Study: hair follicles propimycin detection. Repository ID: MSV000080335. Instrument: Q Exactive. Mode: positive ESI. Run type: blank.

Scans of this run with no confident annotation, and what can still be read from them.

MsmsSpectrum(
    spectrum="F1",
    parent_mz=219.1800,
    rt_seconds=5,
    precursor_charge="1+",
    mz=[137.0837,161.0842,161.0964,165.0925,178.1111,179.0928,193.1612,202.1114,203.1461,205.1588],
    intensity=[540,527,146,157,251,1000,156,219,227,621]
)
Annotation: Formula: undetermined. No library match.

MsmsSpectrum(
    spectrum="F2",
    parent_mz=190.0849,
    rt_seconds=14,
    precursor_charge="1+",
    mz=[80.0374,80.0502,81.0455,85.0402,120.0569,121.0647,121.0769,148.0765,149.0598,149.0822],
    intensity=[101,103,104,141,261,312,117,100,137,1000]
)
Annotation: Small ions: 85.0402 C3H5N2O+, 81.0455 C4H5N2+, 80.0502 C5H6N+. Formula candidates: C11H12NO2+ 0.49. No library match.

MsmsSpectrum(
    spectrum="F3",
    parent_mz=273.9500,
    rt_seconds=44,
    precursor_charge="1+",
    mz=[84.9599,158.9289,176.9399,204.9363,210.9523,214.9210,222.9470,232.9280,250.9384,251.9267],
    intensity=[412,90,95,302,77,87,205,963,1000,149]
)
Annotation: Likely inorganic or metal-containing ion. Confidence 0.80.

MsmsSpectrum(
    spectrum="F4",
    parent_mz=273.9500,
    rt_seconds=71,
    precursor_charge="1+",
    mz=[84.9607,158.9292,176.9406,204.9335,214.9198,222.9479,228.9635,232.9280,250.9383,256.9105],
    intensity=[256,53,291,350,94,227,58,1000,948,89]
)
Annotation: Likely inorganic or metal-containing ion. Confidence 0.80.

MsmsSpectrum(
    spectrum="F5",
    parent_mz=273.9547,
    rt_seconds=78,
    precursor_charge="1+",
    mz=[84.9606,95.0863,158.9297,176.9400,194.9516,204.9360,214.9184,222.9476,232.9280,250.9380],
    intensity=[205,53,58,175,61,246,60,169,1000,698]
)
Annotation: Likely inorganic or metal-containing ion. Confidence 0.80.

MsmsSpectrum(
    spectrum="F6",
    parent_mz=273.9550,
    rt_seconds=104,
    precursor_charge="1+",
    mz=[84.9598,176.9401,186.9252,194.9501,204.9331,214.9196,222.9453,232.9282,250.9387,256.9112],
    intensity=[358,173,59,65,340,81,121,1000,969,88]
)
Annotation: Likely inorganic or metal-containing ion. Confidence 0.80.

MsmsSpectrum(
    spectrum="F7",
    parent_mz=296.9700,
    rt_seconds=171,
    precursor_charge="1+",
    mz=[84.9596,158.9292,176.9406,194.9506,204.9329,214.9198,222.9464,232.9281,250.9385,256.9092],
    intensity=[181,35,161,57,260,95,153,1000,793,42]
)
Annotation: Likely inorganic or metal-containing ion. Confidence 0.80.

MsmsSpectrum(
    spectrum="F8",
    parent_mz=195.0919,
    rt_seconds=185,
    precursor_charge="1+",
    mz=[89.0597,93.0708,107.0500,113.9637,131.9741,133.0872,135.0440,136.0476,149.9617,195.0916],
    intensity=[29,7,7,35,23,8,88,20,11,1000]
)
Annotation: Small ions: 93.0708 C7H9+. Formula: undetermined. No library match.

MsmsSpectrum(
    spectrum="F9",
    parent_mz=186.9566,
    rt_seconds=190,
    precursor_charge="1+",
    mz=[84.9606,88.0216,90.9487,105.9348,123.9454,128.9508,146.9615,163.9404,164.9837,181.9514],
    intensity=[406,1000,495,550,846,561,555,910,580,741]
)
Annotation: Likely inorganic or metal-containing ion. Confidence 0.80.

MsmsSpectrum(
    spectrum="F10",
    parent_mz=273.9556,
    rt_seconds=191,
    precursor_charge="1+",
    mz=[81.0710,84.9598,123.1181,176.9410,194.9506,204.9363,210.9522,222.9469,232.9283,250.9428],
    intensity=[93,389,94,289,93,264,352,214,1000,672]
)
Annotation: Likely inorganic or metal-containing ion. Confidence 0.80.

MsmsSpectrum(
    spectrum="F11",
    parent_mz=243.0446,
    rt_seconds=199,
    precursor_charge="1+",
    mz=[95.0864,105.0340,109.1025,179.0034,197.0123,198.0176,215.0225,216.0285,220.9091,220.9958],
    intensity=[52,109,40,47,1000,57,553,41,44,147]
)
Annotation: Tentative composition C12H12KO3+. Another ion of the same compound would help confirm this. Some main peaks are unassigned, so the spectrum may be mixed.

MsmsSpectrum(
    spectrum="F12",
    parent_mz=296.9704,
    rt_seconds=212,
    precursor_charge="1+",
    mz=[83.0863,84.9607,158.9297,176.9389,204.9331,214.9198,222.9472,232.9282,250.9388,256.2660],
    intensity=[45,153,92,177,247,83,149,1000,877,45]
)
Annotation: Likely inorganic or metal-containing ion. Confidence 0.80.

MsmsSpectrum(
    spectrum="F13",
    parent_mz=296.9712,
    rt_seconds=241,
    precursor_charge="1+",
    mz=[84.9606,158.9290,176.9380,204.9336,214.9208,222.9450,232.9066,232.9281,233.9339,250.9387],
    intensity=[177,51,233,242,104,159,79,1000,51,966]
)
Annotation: Likely inorganic or metal-containing ion. Confidence 0.80.

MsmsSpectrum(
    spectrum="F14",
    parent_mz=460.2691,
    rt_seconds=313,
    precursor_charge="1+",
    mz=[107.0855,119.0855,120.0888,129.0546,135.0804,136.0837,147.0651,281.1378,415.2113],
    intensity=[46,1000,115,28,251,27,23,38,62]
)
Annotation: Formula: undetermined. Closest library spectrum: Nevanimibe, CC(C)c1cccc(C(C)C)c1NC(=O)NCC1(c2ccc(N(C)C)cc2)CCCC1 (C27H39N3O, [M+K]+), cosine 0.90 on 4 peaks; too weak to name it.

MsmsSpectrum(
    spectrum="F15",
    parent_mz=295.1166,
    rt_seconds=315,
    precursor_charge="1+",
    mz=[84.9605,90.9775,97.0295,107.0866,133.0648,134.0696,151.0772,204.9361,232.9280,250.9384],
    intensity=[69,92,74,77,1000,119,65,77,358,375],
    ann=["","","C5H5O2+","C8H11+","C9H9O+","","C9H11O2+","","",""]
)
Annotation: Tentative composition C15H19O6+. This scan alone may not settle the call. Confidence 0.61.

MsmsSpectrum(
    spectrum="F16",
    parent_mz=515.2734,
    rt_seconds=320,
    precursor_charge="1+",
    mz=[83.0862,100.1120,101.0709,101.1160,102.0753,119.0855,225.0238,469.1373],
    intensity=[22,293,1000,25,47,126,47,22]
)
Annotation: Small ions: 101.0709 C4H9N2O+, 100.1120 C6H14N+. Formula: undetermined. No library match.

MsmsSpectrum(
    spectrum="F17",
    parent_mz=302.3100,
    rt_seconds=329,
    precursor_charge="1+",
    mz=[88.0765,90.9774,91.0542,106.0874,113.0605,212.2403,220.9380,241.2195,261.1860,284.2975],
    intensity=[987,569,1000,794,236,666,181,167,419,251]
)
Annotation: Losses from the precursor: H2O to 284.2975. Small ions: 106.0874 C4H12NO2+, 88.0765 C4H10NO+. Formula: undetermined. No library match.

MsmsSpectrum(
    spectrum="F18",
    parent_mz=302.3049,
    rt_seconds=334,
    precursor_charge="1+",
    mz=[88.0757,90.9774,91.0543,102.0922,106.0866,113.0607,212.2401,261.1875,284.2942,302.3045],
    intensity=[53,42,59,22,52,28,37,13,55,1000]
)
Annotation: The ion is C18H40NO2+.

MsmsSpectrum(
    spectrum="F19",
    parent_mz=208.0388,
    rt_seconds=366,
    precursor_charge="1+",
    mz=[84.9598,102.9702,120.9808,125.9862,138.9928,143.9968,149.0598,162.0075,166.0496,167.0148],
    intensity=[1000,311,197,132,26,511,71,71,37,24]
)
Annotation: Reads as calcium adduct ion (CaC7H10N3O2+). Confidence 0.80.

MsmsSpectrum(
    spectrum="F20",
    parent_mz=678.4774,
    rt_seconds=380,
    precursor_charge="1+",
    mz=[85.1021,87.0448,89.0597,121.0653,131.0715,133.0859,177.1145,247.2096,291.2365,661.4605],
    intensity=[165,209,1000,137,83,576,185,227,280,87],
    ann=["C6H13+","C4H7O2+","C4H9O2+","C8H9O+","C6H11O3+","C6H13O3+","","","",""]
)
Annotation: [M+NH4]+ of C35H64O11; a weak lead is CCCCCCCCCc1ccc(OCCOCCOCCOCCOCCOCCOCCOCCOCCOCCO)cc1 or something close to it. Confidence 0.52.
Chance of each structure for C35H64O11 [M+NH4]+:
CCCCCCCCCc1ccc(OCCOCCOCCOCCOCCOCCOCCOCCOCCOCCO)cc1, p=0.17
CCCCCCC(C)(C)c1ccc(OCCOCCOCCOCCOCCOCCOCCOCCOCCOCCO)cc1, p=0.14
CC(C)CC(C)CC(C)c1ccc(OCCOCCOCCOCCOCCOCCOCCOCCOCCOCCO)cc1, p=0.06
something else, p=0.63

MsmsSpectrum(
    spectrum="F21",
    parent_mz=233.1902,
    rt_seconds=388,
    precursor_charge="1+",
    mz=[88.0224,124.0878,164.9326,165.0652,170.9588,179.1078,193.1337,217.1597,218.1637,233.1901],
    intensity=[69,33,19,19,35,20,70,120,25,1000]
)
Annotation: Likely formula C16H24O ([M+H]+, ion C16H25O+).

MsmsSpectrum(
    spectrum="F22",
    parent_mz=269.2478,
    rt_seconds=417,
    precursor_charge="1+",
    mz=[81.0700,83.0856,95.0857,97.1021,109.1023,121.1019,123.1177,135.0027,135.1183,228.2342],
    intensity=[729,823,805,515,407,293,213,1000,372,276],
    ann=["C6H9+","C6H11+","C7H11+","C7H13+","C8H13+","C9H13+","C9H15+","","C10H15+",""]
)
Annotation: The ion is C17H33O2+. Confidence 1.00.

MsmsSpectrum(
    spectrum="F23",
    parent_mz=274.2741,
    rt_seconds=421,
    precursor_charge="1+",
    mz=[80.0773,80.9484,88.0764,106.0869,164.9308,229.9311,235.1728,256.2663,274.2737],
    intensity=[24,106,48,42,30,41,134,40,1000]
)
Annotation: The ion is C16H36NO2+.

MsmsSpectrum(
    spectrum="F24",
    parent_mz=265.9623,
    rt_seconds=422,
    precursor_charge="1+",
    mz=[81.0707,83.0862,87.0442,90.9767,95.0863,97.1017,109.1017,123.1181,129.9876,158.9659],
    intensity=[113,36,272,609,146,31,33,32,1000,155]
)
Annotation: Likely inorganic or metal-containing ion. Confidence 0.80.

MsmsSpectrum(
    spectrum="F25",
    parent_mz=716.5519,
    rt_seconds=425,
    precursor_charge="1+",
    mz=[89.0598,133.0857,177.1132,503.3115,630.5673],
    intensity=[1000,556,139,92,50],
    ann=["C4H9O2+","C6H13O3+","C8H17O4+","C22H47O12+",""]
)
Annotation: Likely formula C36H74O12 ([M+NH4]+, ion C36H78NO12+). Confidence 0.76.
Chance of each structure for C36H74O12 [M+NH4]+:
CCCCCCCCCCCCCCOCCOCCOCCOCCOCCOCCOCCOCCOCCOCCOCCO, p=0.46
something else, p=0.54

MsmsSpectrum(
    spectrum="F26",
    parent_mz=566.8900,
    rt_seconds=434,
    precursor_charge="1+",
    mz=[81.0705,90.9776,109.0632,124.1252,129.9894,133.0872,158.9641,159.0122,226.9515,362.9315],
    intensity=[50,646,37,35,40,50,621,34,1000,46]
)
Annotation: Likely inorganic or metal-containing ion. Confidence 0.80.

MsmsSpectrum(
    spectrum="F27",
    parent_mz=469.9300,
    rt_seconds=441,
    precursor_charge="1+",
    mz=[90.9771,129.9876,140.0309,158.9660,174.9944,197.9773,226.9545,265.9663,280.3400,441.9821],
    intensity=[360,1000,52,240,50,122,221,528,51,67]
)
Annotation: Likely inorganic or metal-containing ion. Confidence 0.80.

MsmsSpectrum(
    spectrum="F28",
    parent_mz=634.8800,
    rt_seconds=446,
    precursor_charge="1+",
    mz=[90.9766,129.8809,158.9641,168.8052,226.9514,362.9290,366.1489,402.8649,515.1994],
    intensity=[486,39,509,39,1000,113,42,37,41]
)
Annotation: Likely inorganic or metal-containing ion. Confidence 0.80.

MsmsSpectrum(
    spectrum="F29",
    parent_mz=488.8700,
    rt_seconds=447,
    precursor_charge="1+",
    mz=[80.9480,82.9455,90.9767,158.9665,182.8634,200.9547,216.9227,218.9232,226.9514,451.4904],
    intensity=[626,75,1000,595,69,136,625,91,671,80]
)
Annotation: Likely inorganic or metal-containing ion. Confidence 0.80.

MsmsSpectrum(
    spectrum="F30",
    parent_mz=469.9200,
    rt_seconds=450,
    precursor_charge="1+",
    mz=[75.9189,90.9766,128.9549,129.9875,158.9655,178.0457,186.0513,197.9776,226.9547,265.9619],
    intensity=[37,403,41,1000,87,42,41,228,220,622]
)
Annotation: Likely inorganic or metal-containing ion. Confidence 0.80.
